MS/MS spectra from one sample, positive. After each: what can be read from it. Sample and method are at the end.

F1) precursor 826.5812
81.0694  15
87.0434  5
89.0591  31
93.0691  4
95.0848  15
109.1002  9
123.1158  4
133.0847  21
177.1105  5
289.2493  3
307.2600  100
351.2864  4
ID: C42H84NO14+; most likely C42H80O14 as [M+NH4]+. No structure assigned. It comes off at 6.3 min.
Assigned peaks: 81.0694 C6H9+; 87.0434 C4H7O2+; 89.0591 C4H9O2+; 93.0691 C7H9+; 95.0848 C7H11+; 109.1002 C8H13+; 123.1158 C9H15+; 133.0847 C6H13O3+; 177.1105 C8H17O4+; 307.2600 C20H35O2+
Candidates for C42H80O14 [M+NH4]+, with the chance of each: CCCCCC=CCC=CCCCCCCCC(=O)OCCOCCOCCOCCOCCOCCOCCOCCOCCOCCOCCOCCO (in silico) (0.18); none of these (0.82)

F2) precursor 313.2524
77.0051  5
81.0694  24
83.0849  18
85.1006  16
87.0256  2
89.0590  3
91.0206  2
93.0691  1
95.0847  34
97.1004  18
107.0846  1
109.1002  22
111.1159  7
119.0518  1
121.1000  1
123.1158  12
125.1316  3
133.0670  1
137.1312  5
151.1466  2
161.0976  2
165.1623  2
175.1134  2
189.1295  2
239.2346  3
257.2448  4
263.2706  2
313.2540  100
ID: Tentative composition C19H37OS+. It comes off at 6.3 min.
Assigned peaks: 77.0051 C2H5OS+; 81.0694 C6H9+; 83.0849 C6H11+; 85.1006 C6H13+; 87.0256 C4H7S+; 91.0206 C3H7OS+; 95.0847 C7H11+; 97.1004 C7H13+; 109.1002 C8H13+; 111.1159 C8H15+; 123.1158 C9H15+; 125.1316 C9H17+; 137.1312 C10H17+; 151.1466 C11H19+; 161.0976 C8H17OS+; 165.1623 C12H21+; 175.1134 C9H19OS+; 189.1295 C10H21OS+; 239.2346 C16H31O+ loss of C3H6S; 263.2706 C19H35+ loss of H2OS; 313.2540 C19H37OS+ (precursor)

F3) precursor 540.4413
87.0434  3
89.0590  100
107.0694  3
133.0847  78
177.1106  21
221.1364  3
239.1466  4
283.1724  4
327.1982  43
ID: [M+NH4]+ of C28H58O8; a weak lead is CCCCCCCCCCCCCCOCCOCCOCCOCCOCCOCCOCCO or something close to it. It comes off at 6.3 min.
Assigned peaks: 239.1466 C10H23O6+; 327.1982 C14H31O8+
Candidates for C28H58O8 [M+NH4]+, with the chance of each: CCCCCCCCCCCCCCOCCOCCOCCOCCOCCOCCOCCO (0.61); none of these (0.39)

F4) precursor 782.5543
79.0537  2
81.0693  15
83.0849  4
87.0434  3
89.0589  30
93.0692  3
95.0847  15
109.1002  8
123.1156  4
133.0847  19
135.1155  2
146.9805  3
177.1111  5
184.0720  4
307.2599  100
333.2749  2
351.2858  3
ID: C40H80NO13+; most likely C40H76O13 as [M+NH4]+. No structure assigned. It comes off at 6.3 min.
Assigned peaks: 81.0693 C6H9+; 89.0589 C4H9O2+; 95.0847 C7H11+; 109.1002 C8H13+; 133.0847 C6H13O3+; 177.1111 C8H17O4+; 307.2599 C20H35O2+
Candidates for C40H76O13 [M+NH4]+, with the chance of each: CCCCCC=CCC=CCCCCCCCC(=O)OCCOCCOCCOCCOCCOCCOCCOCCOCCOCCOCCO (in silico) (0.20); none of these (0.80)

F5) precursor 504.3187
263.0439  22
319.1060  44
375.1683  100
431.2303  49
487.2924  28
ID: Tentatively CC(C)(C)c1cc2c(c(C(C)(C)C)c1)OP(=O)(O)Oc1c(cc(C(C)(C)C)cc1C(C)(C)C)C2 (C29H43O4P, [M+NH4]+). It comes off at 6.3 min.
Assigned peaks: 263.0439 C13H12O4P+; 319.1060 C17H20O4P+; 375.1683 C21H28O4P+; 431.2303 C25H36O4P+ loss of C4H11N; 487.2924 C29H44O4P+ loss of NH3
Candidates for C29H43O4P [M+NH4]+, with the chance of each: CC(C)(C)c1cc2c(c(C(C)(C)C)c1)OP(=O)(O)Oc1c(cc(C(C)(C)C)cc1C(C)(C)C)C2 (0.63); none of these (0.37)

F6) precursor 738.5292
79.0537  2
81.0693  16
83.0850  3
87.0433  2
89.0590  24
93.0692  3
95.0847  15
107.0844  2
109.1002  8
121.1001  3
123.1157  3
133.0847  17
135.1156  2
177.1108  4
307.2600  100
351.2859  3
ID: [M+NH4]+ of C38H72O12; a weak lead is CCCCCC=CCC=CCCCCCCCC(=O)OCCOCCOCCOCCOCCOCCOCCOCCOCCOCCO or something close to it. It comes off at 6.3 min.
Assigned peaks: 81.0693 C6H9+; 89.0590 C4H9O2+; 95.0847 C7H11+; 109.1002 C8H13+; 133.0847 C6H13O3+; 177.1108 C8H17O4+; 307.2600 C20H35O2+
Candidates for C38H72O12 [M+NH4]+, with the chance of each: CCCCCC=CCC=CCCCCCCCC(=O)OCCOCCOCCOCCOCCOCCOCCOCCOCCOCCO (0.66); none of these (0.34)

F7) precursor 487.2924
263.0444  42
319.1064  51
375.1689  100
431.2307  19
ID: Tentatively CC(C)(C)c1cc2c(c(C(C)(C)C)c1)OP(=O)(O)Oc1c(cc(C(C)(C)C)cc1C(C)(C)C)C2 (C29H43O4P, [M+H]+). Likely class: Organic phosphoric acids and derivatives. It comes off at 6.3 min.
Assigned peaks: 263.0444 C13H12O4P+; 319.1064 C17H20O4P+; 375.1689 C21H28O4P+; 431.2307 C25H36O4P+ loss of C4H8
Candidates for C29H43O4P [M+H]+, with the chance of each: CC(C)(C)c1cc2c(c(C(C)(C)C)c1)OP(=O)(O)Oc1c(cc(C(C)(C)C)cc1C(C)(C)C)C2 (0.54); CC(C)(C)c1ccc2c(C(C)(C)C)c1Cc1c(C(C)(C)C)ccc(c1C(C)(C)C)OP(=O)(O)O2 (0.04); COP1(=O)Oc2c(cc(C(C)(C)C)cc2C(C)(C)C)-c2cc(C(C)(C)C)cc(C(C)(C)C)c2O1 (0.04); CC(C)(C)c1cc2c(c(C(C)(C)C)c1)Cc1c(cc(C(C)(C)C)cc1C(C)(C)C)OP(=O)(O)O2 (0.04); none of these (0.34)

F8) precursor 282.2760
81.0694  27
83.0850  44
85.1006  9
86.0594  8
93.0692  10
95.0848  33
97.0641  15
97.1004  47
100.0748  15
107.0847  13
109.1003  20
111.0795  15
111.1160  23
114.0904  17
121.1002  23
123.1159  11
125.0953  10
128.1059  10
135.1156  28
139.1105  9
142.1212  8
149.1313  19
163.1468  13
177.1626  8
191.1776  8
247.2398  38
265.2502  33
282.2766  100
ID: Tentatively the lipid FA 18:1 amide (C18H35NO, [M+H]+). It comes off at 6.3 min.
Assigned peaks: 81.0694 C6H9+; 83.0850 C6H11+; 85.1006 C6H13+; 86.0594 C4H8NO+; 93.0692 C7H9+; 95.0848 C7H11+; 97.0641 C6H9O+; 97.1004 C7H13+; 100.0748 C5H10NO+; 107.0847 C8H11+; 109.1003 C8H13+; 111.0795 C7H11O+; 111.1160 C8H15+; 114.0904 C6H12NO+; 121.1002 C9H13+; 123.1159 C9H15+; 125.0953 C8H13O+; 128.1059 C7H14NO+; 135.1156 C10H15+; 139.1105 C9H15O+; 142.1212 C8H16NO+; 149.1313 C11H17+; 247.2398 C18H31+ loss of H2O + NH3; 265.2502 C18H33O+ loss of NH3; 282.2766 C18H36NO+ (precursor)

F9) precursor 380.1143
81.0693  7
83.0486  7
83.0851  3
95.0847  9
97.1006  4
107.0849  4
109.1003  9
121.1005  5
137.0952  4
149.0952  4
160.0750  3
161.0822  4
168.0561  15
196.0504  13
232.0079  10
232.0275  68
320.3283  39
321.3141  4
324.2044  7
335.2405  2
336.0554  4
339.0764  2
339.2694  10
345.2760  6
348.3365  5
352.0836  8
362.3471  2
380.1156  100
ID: Mass differences fit C2H4 to 352.0836. By mass alone: 149.0952 C10H13O+, 137.0952 C9H13O+, 121.1005 C9H13+, 109.1003 C8H13+, 107.0849 C8H11+, 97.1006 C7H13+, 95.0847 C7H11+, 83.0851 C6H11+, 83.0486 C5H7O+, 81.0693 C6H9+. It comes off at 6.4 min.

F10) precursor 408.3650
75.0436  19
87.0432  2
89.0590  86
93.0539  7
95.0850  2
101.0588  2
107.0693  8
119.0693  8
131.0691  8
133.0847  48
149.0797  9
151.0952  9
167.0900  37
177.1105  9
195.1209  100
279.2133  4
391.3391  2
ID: [M+NH4]+ of C22H46O5; a weak lead is 2-[2-[2-(2-tetradecoxyethoxy)ethoxy]ethoxy]ethanol, CCCCCCCCCCCCCCOCCOCCOCCOCCO or something close to it. Likely class: Organooxygen compounds. A better scan would help confirm this. It comes off at 6.4 min.
Assigned peaks: 75.0436 C3H7O2+; 93.0539 C3H9O3+; 107.0693 C4H11O3+; 119.0693 C5H11O3+; 131.0691 C6H11O3+; 149.0797 C6H13O4+; 151.0952 C6H15O4+; 167.0900 C6H15O5+; 195.1209 C8H19O5+; 279.2133 C14H31O5+
Candidates for C22H46O5 [M+NH4]+, with the chance of each: 2-[2-[2-(2-tetradecoxyethoxy)ethoxy]ethoxy]ethanol, CCCCCCCCCCCCCCOCCOCCOCCOCCO (0.59); none of these (0.41)

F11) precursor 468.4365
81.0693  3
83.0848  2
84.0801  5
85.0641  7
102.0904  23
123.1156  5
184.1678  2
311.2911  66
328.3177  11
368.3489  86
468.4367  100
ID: [M+H]+ of C29H57NO3; probably CCCCCCCCCCCCCCCCCC(=O)OCCN1C(C)(C)CC(O)CC1(C)C or a near isomer. Likely class: Fatty Acyls. It comes off at 6.4 min.
Assigned peaks: 81.0693 C6H9+; 84.0801 C5H10N+; 85.0641 C5H9O+; 102.0904 C5H12NO+; 123.1156 C9H15+; 311.2911 C20H39O2+; 328.3177 C20H42NO2+; 368.3489 C23H46NO2+; 468.4367 C29H58NO3+ (precursor)
Candidates for C29H57NO3 [M+H]+, with the chance of each: CCCCCCCCCCCCCCCCCC(=O)OCCN1C(C)(C)CC(O)CC1(C)C (0.71); none of these (0.29)

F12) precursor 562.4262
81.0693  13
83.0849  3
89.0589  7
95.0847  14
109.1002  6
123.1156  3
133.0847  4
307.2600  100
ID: [M+NH4]+ of C30H56O8; a weak lead is CCCCCC=CCC=CCCCCCCCC(=O)OCCOCCOCCOCCOCCOCCO or something close to it. Likely class: Fatty Acyls. It comes off at 6.4 min.
Assigned peaks: 81.0693 C6H9+; 95.0847 C7H11+; 109.1002 C8H13+; 307.2600 C20H35O2+
Candidates for C30H56O8 [M+NH4]+, with the chance of each: CCCCCC=CCC=CCCCCCCCC(=O)OCCOCCOCCOCCOCCOCCO (0.65); none of these (0.35)

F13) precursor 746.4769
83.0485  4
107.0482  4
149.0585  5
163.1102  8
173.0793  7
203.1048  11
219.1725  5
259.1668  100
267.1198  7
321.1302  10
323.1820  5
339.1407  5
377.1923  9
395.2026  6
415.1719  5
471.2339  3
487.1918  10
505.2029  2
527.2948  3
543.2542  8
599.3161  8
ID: C42H68NO10+; most likely C42H64O10 as [M+NH4]+. No structure assigned. It comes off at 6.4 min.
Assigned peaks: 83.0485 C5H7O+; 107.0482 C7H7O+; 149.0585 C9H9O2+; 163.1102 C11H15O+; 173.0793 C8H13O4+; 203.1048 C13H15O2+; 219.1725 C15H23O+; 259.1668 C17H23O2+; 267.1198 C14H19O5+; 321.1302 C17H21O6+; 323.1820 C18H27O5+; 339.1407 C17H23O7+; 377.1923 C21H29O6+; 395.2026 C21H31O7+; 415.1719 C23H27O7+
Candidates for C42H64O10 [M+NH4]+, with the chance of each: CC(C)(C)c1cc(CCC(=O)OCC(CO)(COCCC(=O)O)COC(=O)CCc2cc(C(C)(C)C)c(O)c(C(C)(C)C)c2)cc(C(C)(C)C)c1O (in silico) (0.07); CC(C)(C)c1cc(CCC(=O)OCC(CO)(COC(=O)CCO)COC(=O)CCc2cc(C(C)(C)C)c(O)c(C(C)(C)C)c2)cc(C(C)(C)C)c1O (in silico) (0.05); none of these (0.88)

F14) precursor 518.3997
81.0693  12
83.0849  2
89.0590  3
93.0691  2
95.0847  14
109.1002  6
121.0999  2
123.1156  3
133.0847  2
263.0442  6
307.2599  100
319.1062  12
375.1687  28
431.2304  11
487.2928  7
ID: Tentative composition C28H56NO7+. Much of the strong signal is not assigned to this ion. It comes off at 6.4 min.

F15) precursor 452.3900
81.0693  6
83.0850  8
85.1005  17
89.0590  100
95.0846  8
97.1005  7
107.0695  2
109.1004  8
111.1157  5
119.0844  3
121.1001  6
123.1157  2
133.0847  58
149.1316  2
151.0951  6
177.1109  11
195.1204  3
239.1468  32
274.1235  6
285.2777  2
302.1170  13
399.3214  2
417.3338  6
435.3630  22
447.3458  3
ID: [M+NH4]+ of C24H50O6; a weak lead is CCCCCCCCCCCCCCOCCOCCOCCOCCOCCO or something close to it. Likely class: Organooxygen compounds. It comes off at 6.4 min.
Assigned peaks: 81.0693 C6H9+; 83.0850 C6H11+; 85.1005 C6H13+; 95.0846 C7H11+; 97.1005 C7H13+; 109.1004 C8H13+; 111.1157 C8H15+; 121.1001 C9H13+; 151.0951 C6H15O4+; 239.1468 C10H23O6+; 435.3630 C24H51O6+ loss of NH3
Candidates for C24H50O6 [M+NH4]+, with the chance of each: CCCCCCCCCCCCCCOCCOCCOCCOCCOCCO (0.52); none of these (0.48)

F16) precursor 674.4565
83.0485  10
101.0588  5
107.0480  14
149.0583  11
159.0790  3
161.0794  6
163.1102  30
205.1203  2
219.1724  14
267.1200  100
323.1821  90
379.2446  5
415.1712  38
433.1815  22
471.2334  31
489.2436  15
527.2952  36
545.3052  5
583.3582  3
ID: [M+NH4]+ of C39H60O8, probably CC(C)(C)c1cc(CCC(=O)OCC(CO)(CO)COC(=O)CCc2cc(C(C)(C)C)c(O)c(C(C)(C)C)c2)cc(C(C)(C)C)c1O. Likely class: Benzene and substituted derivatives. It comes off at 6.4 min.
Assigned peaks: 83.0485 C5H7O+; 101.0588 C5H9O2+; 107.0480 C7H7O+ hydroxybenzyl; 149.0583 C9H9O2+; 161.0794 C7H13O4+; 163.1102 C11H15O+; 219.1724 C15H23O+ from *Cc1cc(C(C)(C)C)c(O)c(C(C)(C)C)c1; 267.1200 C14H19O5+; 323.1821 C18H27O5+; 379.2446 C22H35O5+; 433.1815 C23H29O8+; 489.2436 C27H37O8+; 545.3052 C31H45O8+
Candidates for C39H60O8 [M+NH4]+, with the chance of each: CC(C)(C)c1cc(CCC(=O)OCC(CO)(CO)COC(=O)CCc2cc(C(C)(C)C)c(O)c(C(C)(C)C)c2)cc(C(C)(C)C)c1O (0.77); none of these (0.23)

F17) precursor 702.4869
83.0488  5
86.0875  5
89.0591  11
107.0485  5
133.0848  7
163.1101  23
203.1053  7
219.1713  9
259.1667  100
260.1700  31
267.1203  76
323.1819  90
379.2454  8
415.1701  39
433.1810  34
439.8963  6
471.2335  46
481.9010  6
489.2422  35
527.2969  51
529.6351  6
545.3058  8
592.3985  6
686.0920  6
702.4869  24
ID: [M+NH4]+ of C41H64O8; a weak lead is COCC(COC)(COC(=O)CCc1cc(C(C)(C)C)c(O)c(C(C)(C)C)c1)COC(=O)CCc1cc(C(C)(C)C)c(O)c(C(C)(C)C)c1 or something close to it. It comes off at 6.5 min.
Assigned peaks: 83.0488 C5H7O+; 107.0485 C7H7O+; 163.1101 C11H15O+; 203.1053 C13H15O2+; 259.1667 C17H23O2+; 267.1203 C14H19O5+; 323.1819 C18H27O5+; 379.2454 C22H35O5+; 433.1810 C23H29O8+; 489.2422 C27H37O8+; 545.3058 C31H45O8+; 702.4869 C41H68NO8+ (precursor)

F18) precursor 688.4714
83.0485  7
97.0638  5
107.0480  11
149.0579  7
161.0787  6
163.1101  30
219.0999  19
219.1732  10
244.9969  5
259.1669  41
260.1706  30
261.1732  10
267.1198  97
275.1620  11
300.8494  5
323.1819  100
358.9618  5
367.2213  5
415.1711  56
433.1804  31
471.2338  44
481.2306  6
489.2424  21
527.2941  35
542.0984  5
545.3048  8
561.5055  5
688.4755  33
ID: C40H66NO8+; most likely C40H62O8 as [M+NH4]+. No structure assigned. Likely class: Benzene and substituted derivatives. It comes off at 6.5 min.
Assigned peaks: 83.0485 C5H7O+; 97.0638 C6H9O+; 107.0480 C7H7O+; 149.0579 C9H9O2+; 161.0787 C7H13O4+; 163.1101 C11H15O+; 219.0999 C13H15O3+; 219.1732 C15H23O+; 259.1669 C17H23O2+; 267.1198 C14H19O5+; 275.1620 C17H23O3+; 323.1819 C18H27O5+; 433.1804 C23H29O8+; 489.2424 C27H37O8+; 545.3048 C31H45O8+; 688.4755 C40H66NO8+ (precursor)

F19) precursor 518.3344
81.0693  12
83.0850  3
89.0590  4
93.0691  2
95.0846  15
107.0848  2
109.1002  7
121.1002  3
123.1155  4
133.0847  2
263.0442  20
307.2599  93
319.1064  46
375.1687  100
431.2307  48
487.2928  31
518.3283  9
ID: Mass differences fit CH5N to 487.2928. By mass alone: 109.1002 C8H13+, 95.0846 C7H11+, 81.0693 C6H9+. Ranked ion formulas (unconfirmed): C30H49NO4P+ 0.28. It comes off at 6.5 min.

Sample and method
Organism or sample type: Homo sapiens
Mass spectrometer: Q Exactive
Extract: methanol-water (1:1)
Method: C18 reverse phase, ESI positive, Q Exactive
Clinical group: no disease reported
Material: tooth powder
Study: phase2 1000 teeth
Tags: Teeth, Stains
Repository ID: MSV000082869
